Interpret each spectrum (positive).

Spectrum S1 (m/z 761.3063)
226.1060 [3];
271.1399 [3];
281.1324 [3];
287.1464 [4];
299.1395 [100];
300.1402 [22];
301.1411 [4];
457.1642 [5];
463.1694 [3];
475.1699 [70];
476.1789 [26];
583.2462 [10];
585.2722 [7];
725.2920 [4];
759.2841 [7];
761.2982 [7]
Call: Ion formula probably C39H45N4O12+. Elutes at 293 s.
Peak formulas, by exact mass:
  299.1395 = C17H19N2O3+
  585.2722 = C33H37N4O6+
  761.2982 = C39H45N4O12+ precursor
Structure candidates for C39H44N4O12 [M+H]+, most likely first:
  Bilirubin glucuronide, C=CC1=C(C)C(=Cc2[nH]c(Cc3[nH]c(C=C4NC(=O)C(C)=C4C=C)c(C)c3CCC(=O)O)c(CCC(=O)OC3OC(C(=O)O)C(O)C(O)C3O)c2C)NC1=O: 30%
  mono(glucosyluronic acid)bilirubin, C=CC1=C(C)C(=Cc2[nH]c(Cc3[nH]c(C=C4NC(=O)C(C)=C4C=C)c(C)c3CCC(=O)OC3OC(C(=O)O)C(O)C(O)C3O)c(CCC(=O)O)c2C)NC1=O: 12%
  C=CC1=C(C)C(=Cc2[nH]c(Cc3[nH]c(C=C4NC(=O)C(C)=C4C=C)c(C)c3CCC(=O)O)c(CCC(=O)OC3C(O)OC(C(=O)O)C(O)C3O)c2C)NC1=O: 8%
  none of these: 50%

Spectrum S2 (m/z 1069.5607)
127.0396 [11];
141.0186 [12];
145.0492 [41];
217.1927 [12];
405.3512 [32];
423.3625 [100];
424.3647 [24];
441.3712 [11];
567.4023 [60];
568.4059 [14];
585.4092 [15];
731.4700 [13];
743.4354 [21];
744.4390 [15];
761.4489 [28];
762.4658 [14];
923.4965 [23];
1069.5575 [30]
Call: Tentatively Soyasaponin bg, CC1=C(O)C(=O)CC(OC2CC(C)(C)CC3C4=CCC5C6(C)CCC(OC7OC(C(=O)O)C(O)C(O)C7OC7OC(CO)C(O)C(O)C7OC7OC(C)C(O)C(O)C7O)C(C)(CO)C6CCC5(C)C4(C)CCC23C)O1 or a related isomer (C54H84O21, [M+H]+). Elutes at 296 s.
Peak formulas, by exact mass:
  127.0396 = C6H7O3+
  141.0186 = C6H5O4+
  145.0492 = C6H9O4+
  405.3512 = C30H45+
  423.3625 = C30H47O+
  441.3712 = C30H49O2+
  731.4700 = C42H67O10+
  743.4354 = C42H63O11+
  923.4965 = C48H75O17+
  1069.5575 = C54H85O21+ precursor
Structure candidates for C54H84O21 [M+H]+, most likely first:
  Soyasaponin bg, CC1=C(O)C(=O)CC(OC2CC(C)(C)CC3C4=CCC5C6(C)CCC(OC7OC(C(=O)O)C(O)C(O)C7OC7OC(CO)C(O)C(O)C7OC7OC(C)C(O)C(O)C7O)C(C)(CO)C6CCC5(C)C4(C)CCC23C)O1: 60%
  none of these: 40%

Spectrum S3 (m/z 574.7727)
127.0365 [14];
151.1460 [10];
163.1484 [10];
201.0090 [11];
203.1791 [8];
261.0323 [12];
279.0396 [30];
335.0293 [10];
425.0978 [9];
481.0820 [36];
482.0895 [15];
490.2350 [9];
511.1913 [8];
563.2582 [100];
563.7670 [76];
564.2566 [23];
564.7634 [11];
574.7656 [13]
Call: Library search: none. Formula: undetermined. Fragments with one fitting formula: 163.1484 C12H19+. Elutes at 295 s.

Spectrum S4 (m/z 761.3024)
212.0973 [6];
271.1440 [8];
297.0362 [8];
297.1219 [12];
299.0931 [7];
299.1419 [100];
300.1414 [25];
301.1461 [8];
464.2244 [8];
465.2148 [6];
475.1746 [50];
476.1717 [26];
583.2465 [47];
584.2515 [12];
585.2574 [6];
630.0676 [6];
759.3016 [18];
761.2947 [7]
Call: Ion formula probably C39H45N4O12+. This scan alone may not settle the call. Elutes at 291 s.
Peak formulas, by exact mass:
  271.1440 = C16H19N2O2+
  297.0362 = C11H9N2O8+
  300.1414 = C9H22N3O8+
  476.1717 = C27H26NO7+
  761.2947 = C39H45N4O12+ precursor
Structure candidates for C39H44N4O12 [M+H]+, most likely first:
  Bilirubin glucuronide, C=CC1=C(C)C(=Cc2[nH]c(Cc3[nH]c(C=C4NC(=O)C(C)=C4C=C)c(C)c3CCC(=O)O)c(CCC(=O)OC3OC(C(=O)O)C(O)C(O)C3O)c2C)NC1=O: 15%
  mono(glucosyluronic acid)bilirubin, C=CC1=C(C)C(=Cc2[nH]c(Cc3[nH]c(C=C4NC(=O)C(C)=C4C=C)c(C)c3CCC(=O)OC3OC(C(=O)O)C(O)C(O)C3O)c(CCC(=O)O)c2C)NC1=O: 9%
  C=CC1=C(C)C(=Cc2[nH]c(Cc3[nH]c(C=C4NC(=O)C(C)=C4C=C)c(C)c3CCC(=O)O)c(CCC(=O)OC3C(O)OC(C(=O)O)C(O)C3O)c2C)NC1=O: 5%
  C=CC1=C(C)C(=CC2=NC(Cc3[nH]c(C=C4NC(=O)C(C)=C4C=C)c(C)c3CCC(=O)OC3OC(C(=O)O)C(O)C(O)C3O)C(CCC(=O)O)=C2C)NC1=O: 3%
  C=CC1=C(C)C(=Cc2[nH]c(Cc3[nH]c(C=C4NC(=O)C(C)=C4C=C)c(C)c3CCC(=O)OC3C(O)C(O)OC(C(=O)O)C3O)c(CCC(=O)O)c2C)NC1=O: 3%
  none of these: 65%

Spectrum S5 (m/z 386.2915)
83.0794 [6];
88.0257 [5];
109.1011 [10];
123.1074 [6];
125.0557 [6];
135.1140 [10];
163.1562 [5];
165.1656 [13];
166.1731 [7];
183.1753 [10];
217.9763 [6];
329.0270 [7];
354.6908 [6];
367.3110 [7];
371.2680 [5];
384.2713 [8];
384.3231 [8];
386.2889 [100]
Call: Ion formula C21H40NO5+; adduct and structure open. This scan alone may not settle the call. Elutes at 286 s.

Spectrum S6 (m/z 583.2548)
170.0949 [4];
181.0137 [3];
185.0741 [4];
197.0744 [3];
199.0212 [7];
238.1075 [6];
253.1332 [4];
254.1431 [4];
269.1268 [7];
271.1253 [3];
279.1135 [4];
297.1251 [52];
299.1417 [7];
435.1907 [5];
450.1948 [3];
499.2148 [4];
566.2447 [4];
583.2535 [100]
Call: Ion C33H35N4O6+, likely [M+H]+ of C33H34N4O6; structure open. Elutes at 282 s.
Peak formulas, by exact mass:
  181.0137 = C8H5O5+
  238.1075 = C12H16NO4+
  253.1332 = C16H17N2O+
  269.1268 = C16H17N2O2+
  271.1253 = C19H15N2+
  279.1135 = C17H15N2O2+
  297.1251 = C17H17N2O3+
  435.1907 = C25H27N2O5+
  583.2535 = C33H35N4O6+ precursor

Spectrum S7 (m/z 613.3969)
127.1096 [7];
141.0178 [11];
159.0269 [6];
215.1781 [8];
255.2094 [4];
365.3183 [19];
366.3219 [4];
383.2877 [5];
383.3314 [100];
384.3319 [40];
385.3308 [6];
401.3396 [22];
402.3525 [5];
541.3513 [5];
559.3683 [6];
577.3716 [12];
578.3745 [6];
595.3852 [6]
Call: Tentatively cholestane-3,7,12,25-tetrol-3-glucuronide, CC(CCCC(C)(C)O)C1CCC2C3C(O)CC4CC(OC5OC(C(=O)O)C(O)C(O)C5O)CCC4(C)C3CC(O)C12C or a related isomer (C33H56O10, [M+H]+). Class: Steroids and steroid derivatives. Elutes at 290 s.
Peak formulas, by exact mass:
  141.0178 = C6H5O4+
  215.1781 = C16H23+
  255.2094 = C19H27+
  383.3314 = C27H43O+
  385.3308 = C23H45O4+
  401.3396 = C27H45O2+
  541.3513 = C33H49O6+ loss of H8O4
  577.3716 = C33H53O8+ loss of 2 H2O
  595.3852 = C33H55O9+ loss of H2O
Structure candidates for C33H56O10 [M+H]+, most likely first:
  cholestane-3,7,12,25-tetrol-3-glucuronide, CC(CCCC(C)(C)O)C1CCC2C3C(O)CC4CC(OC5OC(C(=O)O)C(O)C(O)C5O)CCC4(C)C3CC(O)C12C: 20%
  none of these: 80%

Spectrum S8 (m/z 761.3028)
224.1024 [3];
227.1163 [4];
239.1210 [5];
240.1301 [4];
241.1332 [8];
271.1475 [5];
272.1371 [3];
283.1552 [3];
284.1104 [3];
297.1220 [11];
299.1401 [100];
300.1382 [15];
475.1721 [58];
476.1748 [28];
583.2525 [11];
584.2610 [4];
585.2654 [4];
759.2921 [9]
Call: Tentatively Bilirubin glucuronide, C=CC1=C(C)C(=Cc2[nH]c(Cc3[nH]c(C=C4NC(=O)C(C)=C4C=C)c(C)c3CCC(=O)O)c(CCC(=O)OC3OC(C(=O)O)C(O)C(O)C3O)c2C)NC1=O or a related isomer (C39H44N4O12, [M+H]+). Class: Tetrapyrroles and derivatives. Elutes at 293 s.
Peak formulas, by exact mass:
  227.1163 = C14H15N2O+
  241.1332 = C15H17N2O+
  271.1475 = C21H19+
  297.1220 = C17H17N2O3+
  299.1401 = C17H19N2O3+
Structure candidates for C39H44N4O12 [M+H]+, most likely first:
  Bilirubin glucuronide, C=CC1=C(C)C(=Cc2[nH]c(Cc3[nH]c(C=C4NC(=O)C(C)=C4C=C)c(C)c3CCC(=O)O)c(CCC(=O)OC3OC(C(=O)O)C(O)C(O)C3O)c2C)NC1=O: 23%
  mono(glucosyluronic acid)bilirubin, C=CC1=C(C)C(=Cc2[nH]c(Cc3[nH]c(C=C4NC(=O)C(C)=C4C=C)c(C)c3CCC(=O)OC3OC(C(=O)O)C(O)C(O)C3O)c(CCC(=O)O)c2C)NC1=O: 21%
  C=CC1=C(C)C(=Cc2[nH]c(Cc3[nH]c(C=C4NC(=O)C(C)=C4C=C)c(C)c3CCC(=O)O)c(CCC(=O)OC3C(O)C(O)OC(C(=O)O)C3O)c2C)NC1=O: 3%
  C=CC1=C(C)C(=Cc2[nH]c(Cc3[nH]c(C=C4NC(=O)C(C)=C4C=C)c(C)c3CCC(=O)O)c(CCC(=O)OC3C(O)OC(C(=O)O)C(O)C3O)c2C)NC1=O: 3%
  none of these: 50%

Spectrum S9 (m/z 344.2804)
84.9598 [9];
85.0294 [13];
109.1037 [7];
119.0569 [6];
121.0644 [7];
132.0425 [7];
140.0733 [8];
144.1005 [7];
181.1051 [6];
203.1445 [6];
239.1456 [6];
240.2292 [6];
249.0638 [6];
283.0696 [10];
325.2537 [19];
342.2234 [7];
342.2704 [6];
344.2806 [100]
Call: Ion formula C19H38NO4+; adduct and structure open. This scan alone may not settle the call. Elutes at 296 s.

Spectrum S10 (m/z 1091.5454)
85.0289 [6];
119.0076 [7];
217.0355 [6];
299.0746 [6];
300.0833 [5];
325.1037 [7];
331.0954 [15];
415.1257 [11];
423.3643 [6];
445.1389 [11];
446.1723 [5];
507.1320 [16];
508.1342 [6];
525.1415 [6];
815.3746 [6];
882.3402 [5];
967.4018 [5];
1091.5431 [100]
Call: [M+Na]+ of C54H84O21; probably Soyasaponin bg, CC1=C(O)C(=O)CC(OC2CC(C)(C)CC3C4=CCC5C6(C)CCC(OC7OC(C(=O)O)C(O)C(O)C7OC7OC(CO)C(O)C(O)C7OC7OC(C)C(O)C(O)C7O)C(C)(CO)C6CCC5(C)C4(C)CCC23C)O1 or a near isomer. Elutes at 294 s.
Peak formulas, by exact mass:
  85.0289 = C4H5O2+
  217.0355 = C8H9O7+
  415.1257 = C18H23O11+
  423.3643 = C30H47O+
  815.3746 = C39H59O18+
  1091.5431 = C54H84NaO21+ precursor
Structure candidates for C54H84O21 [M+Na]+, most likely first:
  Soyasaponin bg, CC1=C(O)C(=O)CC(OC2CC(C)(C)CC3C4=CCC5C6(C)CCC(OC7OC(C(=O)O)C(O)C(O)C7OC7OC(CO)C(O)C(O)C7OC7OC(C)C(O)C(O)C7O)C(C)(CO)C6CCC5(C)C4(C)CCC23C)O1: 79%
  none of these: 21%

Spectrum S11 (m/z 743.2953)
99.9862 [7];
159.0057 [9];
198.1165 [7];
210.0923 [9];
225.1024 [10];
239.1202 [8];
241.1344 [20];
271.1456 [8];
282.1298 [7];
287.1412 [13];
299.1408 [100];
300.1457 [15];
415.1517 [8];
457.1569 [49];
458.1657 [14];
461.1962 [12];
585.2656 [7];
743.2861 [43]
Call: Ion formula probably C39H43N4O11+. This scan alone may not settle the call. Elutes at 294 s.
Peak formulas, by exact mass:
  210.0923 = C14H12NO+
  225.1024 = C14H13N2O+
  241.1344 = C15H17N2O+
  271.1456 = C16H19N2O2+
  458.1657 = C20H28NO11+
  743.2861 = C39H43N4O11+ precursor

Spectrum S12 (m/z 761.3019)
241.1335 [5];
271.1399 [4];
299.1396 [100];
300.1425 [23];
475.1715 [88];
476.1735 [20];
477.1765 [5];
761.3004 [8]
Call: Tentatively Bilirubin glucuronide, C=CC1=C(C)C(=Cc2[nH]c(Cc3[nH]c(C=C4NC(=O)C(C)=C4C=C)c(C)c3CCC(=O)O)c(CCC(=O)OC3OC(C(=O)O)C(O)C(O)C3O)c2C)NC1=O or a related isomer (C39H44N4O12, [M+H]+). Class: Tetrapyrroles and derivatives. Elutes at 301 s.
Peak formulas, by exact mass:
  241.1335 = C15H17N2O+
  299.1396 = C17H19N2O3+
  475.1715 = C23H27N2O9+
  761.3004 = C39H45N4O12+ precursor
Structure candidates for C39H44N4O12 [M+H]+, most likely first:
  Bilirubin glucuronide, C=CC1=C(C)C(=Cc2[nH]c(Cc3[nH]c(C=C4NC(=O)C(C)=C4C=C)c(C)c3CCC(=O)O)c(CCC(=O)OC3OC(C(=O)O)C(O)C(O)C3O)c2C)NC1=O: 23%
  mono(glucosyluronic acid)bilirubin, C=CC1=C(C)C(=Cc2[nH]c(Cc3[nH]c(C=C4NC(=O)C(C)=C4C=C)c(C)c3CCC(=O)OC3OC(C(=O)O)C(O)C(O)C3O)c(CCC(=O)O)c2C)NC1=O: 21%
  C=CC1=C(C)C(=Cc2[nH]c(Cc3[nH]c(C=C4NC(=O)C(C)=C4C=C)c(C)c3CCC(=O)O)c(CCC(=O)OC3C(O)C(O)OC(C(=O)O)C3O)c2C)NC1=O: 3%
  C=CC1=C(C)C(=Cc2[nH]c(Cc3[nH]c(C=C4NC(=O)C(C)=C4C=C)c(C)c3CCC(=O)O)c(CCC(=O)OC3C(O)OC(C(=O)O)C(O)C3O)c2C)NC1=O: 3%
  none of these: 50%

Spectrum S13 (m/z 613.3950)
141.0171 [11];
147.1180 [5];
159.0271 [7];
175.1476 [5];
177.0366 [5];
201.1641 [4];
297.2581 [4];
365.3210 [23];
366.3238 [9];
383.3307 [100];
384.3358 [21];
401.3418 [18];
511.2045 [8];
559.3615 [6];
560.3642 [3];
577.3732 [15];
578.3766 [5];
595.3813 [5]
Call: Tentatively cholestane-3,7,12,25-tetrol-3-glucuronide, CC(CCCC(C)(C)O)C1CCC2C3C(O)CC4CC(OC5OC(C(=O)O)C(O)C(O)C5O)CCC4(C)C3CC(O)C12C or a related isomer (C33H56O10, [M+H]+). Class: Steroids and steroid derivatives. Elutes at 289 s.
Peak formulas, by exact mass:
  141.0171 = C6H5O4+
  147.1180 = C11H15+
  175.1476 = C13H19+
  383.3307 = C27H43O+
  401.3418 = C27H45O2+
  559.3615 = C33H51O7+ loss of 3 H2O
  577.3732 = C33H53O8+ loss of 2 H2O
  595.3813 = C33H55O9+ loss of H2O
Structure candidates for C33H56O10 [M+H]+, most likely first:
  cholestane-3,7,12,25-tetrol-3-glucuronide, CC(CCCC(C)(C)O)C1CCC2C3C(O)CC4CC(OC5OC(C(=O)O)C(O)C(O)C5O)CCC4(C)C3CC(O)C12C: 20%
  none of these: 80%

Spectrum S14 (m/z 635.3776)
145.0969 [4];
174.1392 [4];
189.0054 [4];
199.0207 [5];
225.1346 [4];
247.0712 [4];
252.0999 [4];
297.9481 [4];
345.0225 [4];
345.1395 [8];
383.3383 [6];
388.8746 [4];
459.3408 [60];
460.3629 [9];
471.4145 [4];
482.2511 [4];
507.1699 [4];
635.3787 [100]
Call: Ion formula probably C33H56NaO10+. Elutes at 289 s.

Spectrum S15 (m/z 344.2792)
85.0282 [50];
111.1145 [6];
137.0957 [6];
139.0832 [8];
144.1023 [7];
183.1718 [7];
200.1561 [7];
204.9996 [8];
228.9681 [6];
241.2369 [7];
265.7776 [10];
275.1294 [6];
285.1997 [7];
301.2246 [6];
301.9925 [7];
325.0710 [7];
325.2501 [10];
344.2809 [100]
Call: Ion formula probably C19H38NO4+. Elutes at 297 s.

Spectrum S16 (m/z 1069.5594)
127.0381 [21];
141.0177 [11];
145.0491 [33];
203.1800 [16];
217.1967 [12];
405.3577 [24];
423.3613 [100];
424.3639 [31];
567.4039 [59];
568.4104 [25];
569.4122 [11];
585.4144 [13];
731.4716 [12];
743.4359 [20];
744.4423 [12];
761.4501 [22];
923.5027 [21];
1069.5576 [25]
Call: Tentatively Soyasaponin bg, CC1=C(O)C(=O)CC(OC2CC(C)(C)CC3C4=CCC5C6(C)CCC(OC7OC(C(=O)O)C(O)C(O)C7OC7OC(CO)C(O)C(O)C7OC7OC(C)C(O)C(O)C7O)C(C)(CO)C6CCC5(C)C4(C)CCC23C)O1 or a related isomer (C54H84O21, [M+H]+). Elutes at 294 s.
Peak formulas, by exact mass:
  127.0381 = C6H7O3+
  141.0177 = C6H5O4+
  145.0491 = C6H9O4+
  203.1800 = C15H23+
  217.1967 = C16H25+
  405.3577 = C23H49O5+
  423.3613 = C30H47O+
  731.4716 = C42H67O10+
  743.4359 = C42H63O11+
  923.5027 = C48H75O17+
  1069.5576 = C54H85O21+ precursor
Structure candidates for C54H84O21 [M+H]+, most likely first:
  Soyasaponin bg, CC1=C(O)C(=O)CC(OC2CC(C)(C)CC3C4=CCC5C6(C)CCC(OC7OC(C(=O)O)C(O)C(O)C7OC7OC(CO)C(O)C(O)C7OC7OC(C)C(O)C(O)C7O)C(C)(CO)C6CCC5(C)C4(C)CCC23C)O1: 67%
  none of these: 33%

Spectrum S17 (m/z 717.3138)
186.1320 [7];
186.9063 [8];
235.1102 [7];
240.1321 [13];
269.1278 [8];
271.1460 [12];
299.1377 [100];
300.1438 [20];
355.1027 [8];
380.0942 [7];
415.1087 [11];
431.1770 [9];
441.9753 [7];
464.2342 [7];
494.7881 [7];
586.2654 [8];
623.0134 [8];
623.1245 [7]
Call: Ion formula probably C38H45N4O10+. Elutes at 298 s.
Peak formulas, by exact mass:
  269.1278 = C16H17N2O2+
  271.1460 = C16H19N2O2+
  299.1377 = C17H19N2O3+
  415.1087 = C15H19N4O10+
  586.2654 = C31H40NO10+
Structure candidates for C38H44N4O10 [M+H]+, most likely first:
  C=CC1=C(C)C(=Cc2[nH]c(Cc3[nH]c(C=C4NC(=O)C(C)=C4C=C)c(C)c3CCC(=O)O)c(CCC(=O)OC3OCC(O)C(O)C3O)c2C)NC1=O: 38%
  none of these: 62%

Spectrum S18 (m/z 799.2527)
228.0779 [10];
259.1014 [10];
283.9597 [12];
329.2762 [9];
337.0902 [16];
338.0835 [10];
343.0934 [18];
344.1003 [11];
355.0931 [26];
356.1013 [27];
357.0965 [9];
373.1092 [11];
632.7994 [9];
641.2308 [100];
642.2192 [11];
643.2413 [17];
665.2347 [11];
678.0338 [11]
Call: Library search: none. Formula: undetermined. Elutes at 298 s.

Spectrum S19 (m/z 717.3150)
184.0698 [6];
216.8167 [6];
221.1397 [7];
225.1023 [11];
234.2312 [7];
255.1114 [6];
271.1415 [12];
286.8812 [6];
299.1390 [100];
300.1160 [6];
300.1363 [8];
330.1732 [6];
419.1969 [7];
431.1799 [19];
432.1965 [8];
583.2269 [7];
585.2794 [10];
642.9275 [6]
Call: Ion formula probably C38H45N4O10+. This scan alone may not settle the call. Elutes at 299 s.
Peak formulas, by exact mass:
  225.1023 = C14H13N2O+
  255.1114 = C15H15N2O2+
  299.1390 = C17H19N2O3+
  419.1969 = C25H27N2O4+
  585.2794 = C31H41N2O9+
Structure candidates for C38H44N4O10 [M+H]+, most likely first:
  C=CC1=C(C)C(=Cc2[nH]c(Cc3[nH]c(C=C4NC(=O)C(C)=C4C=C)c(C)c3CCC(=O)O)c(CCC(=O)OC3OCC(O)C(O)C3O)c2C)NC1=O: 25%
  none of these: 75%

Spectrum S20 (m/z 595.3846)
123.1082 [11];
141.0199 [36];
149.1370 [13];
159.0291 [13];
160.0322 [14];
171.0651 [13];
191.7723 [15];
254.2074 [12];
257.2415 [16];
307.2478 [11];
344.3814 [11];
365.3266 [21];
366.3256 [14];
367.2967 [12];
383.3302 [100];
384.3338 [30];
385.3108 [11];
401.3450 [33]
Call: Ion formula C33H55O9+; adduct and structure open. Elutes at 288 s.

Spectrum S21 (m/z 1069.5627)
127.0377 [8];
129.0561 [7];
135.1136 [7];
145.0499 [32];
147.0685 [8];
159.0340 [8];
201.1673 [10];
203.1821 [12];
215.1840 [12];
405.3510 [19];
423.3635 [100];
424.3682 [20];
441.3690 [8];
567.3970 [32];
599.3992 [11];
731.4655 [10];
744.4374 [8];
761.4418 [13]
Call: [M+H]+ of C54H84O21; probably Soyasaponin bg, CC1=C(O)C(=O)CC(OC2CC(C)(C)CC3C4=CCC5C6(C)CCC(OC7OC(C(=O)O)C(O)C(O)C7OC7OC(CO)C(O)C(O)C7OC7OC(C)C(O)C(O)C7O)C(C)(CO)C6CCC5(C)C4(C)CCC23C)O1 or a near isomer. This scan alone may not settle the call. Elutes at 294 s.
Peak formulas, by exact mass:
  145.0499 = C6H9O4+
  405.3510 = C30H45+
  423.3635 = C30H47O+
  761.4418 = C42H65O12+
Structure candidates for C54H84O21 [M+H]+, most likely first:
  Soyasaponin bg, CC1=C(O)C(=O)CC(OC2CC(C)(C)CC3C4=CCC5C6(C)CCC(OC7OC(C(=O)O)C(O)C(O)C7OC7OC(CO)C(O)C(O)C7OC7OC(C)C(O)C(O)C7O)C(C)(CO)C6CCC5(C)C4(C)CCC23C)O1: 73%
  none of these: 27%

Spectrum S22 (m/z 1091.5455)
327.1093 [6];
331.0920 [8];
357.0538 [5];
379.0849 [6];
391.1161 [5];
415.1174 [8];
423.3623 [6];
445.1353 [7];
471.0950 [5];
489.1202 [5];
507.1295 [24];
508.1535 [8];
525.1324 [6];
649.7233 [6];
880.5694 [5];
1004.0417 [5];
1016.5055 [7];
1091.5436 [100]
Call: Tentatively Soyasaponin bg, CC1=C(O)C(=O)CC(OC2CC(C)(C)CC3C4=CCC5C6(C)CCC(OC7OC(C(=O)O)C(O)C(O)C7OC7OC(CO)C(O)C(O)C7OC7OC(C)C(O)C(O)C7O)C(C)(CO)C6CCC5(C)C4(C)CCC23C)O1 or a related isomer (C54H84O21, [M+Na]+). Elutes at 296 s.
Peak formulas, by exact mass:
  327.1093 = C15H19O8+
  331.0920 = C19H16NaO4+
  1091.5436 = C54H84NaO21+ precursor
Structure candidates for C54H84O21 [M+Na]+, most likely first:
  Soyasaponin bg, CC1=C(O)C(=O)CC(OC2CC(C)(C)CC3C4=CCC5C6(C)CCC(OC7OC(C(=O)O)C(O)C(O)C7OC7OC(CO)C(O)C(O)C7OC7OC(C)C(O)C(O)C7O)C(C)(CO)C6CCC5(C)C4(C)CCC23C)O1: 52%
  none of these: 48%

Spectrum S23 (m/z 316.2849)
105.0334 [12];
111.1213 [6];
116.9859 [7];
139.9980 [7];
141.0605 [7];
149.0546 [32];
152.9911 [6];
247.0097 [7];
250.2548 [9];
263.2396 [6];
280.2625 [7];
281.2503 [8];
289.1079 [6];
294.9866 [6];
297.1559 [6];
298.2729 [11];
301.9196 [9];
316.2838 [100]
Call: Ion formula probably C18H38NO3+. Elutes at 299 s.

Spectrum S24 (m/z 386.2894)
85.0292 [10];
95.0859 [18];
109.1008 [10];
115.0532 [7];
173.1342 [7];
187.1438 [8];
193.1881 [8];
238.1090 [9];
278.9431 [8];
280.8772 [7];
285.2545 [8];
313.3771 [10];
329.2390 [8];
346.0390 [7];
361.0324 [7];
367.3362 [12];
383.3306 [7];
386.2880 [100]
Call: Ion formula probably C21H40NO5+. Elutes at 285 s.

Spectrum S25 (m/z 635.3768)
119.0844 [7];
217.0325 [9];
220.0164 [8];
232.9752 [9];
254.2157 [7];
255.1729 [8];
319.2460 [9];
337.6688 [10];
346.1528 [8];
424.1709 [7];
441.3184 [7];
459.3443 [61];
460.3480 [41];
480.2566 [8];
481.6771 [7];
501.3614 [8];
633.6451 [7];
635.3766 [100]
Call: Ion formula probably C33H56NaO10+. Elutes at 290 s.

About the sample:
Organism: Homo sapiens
Mass spectrometer: impact
Sample: material: feces; time: day 0; extract: ethanol-water (9:1); method: C18 reverse phase, ESI positive, Maxis Impact HD; clinical group: healthy
Title: Malawi Legume Study
Keywords: Stool, metabolomics
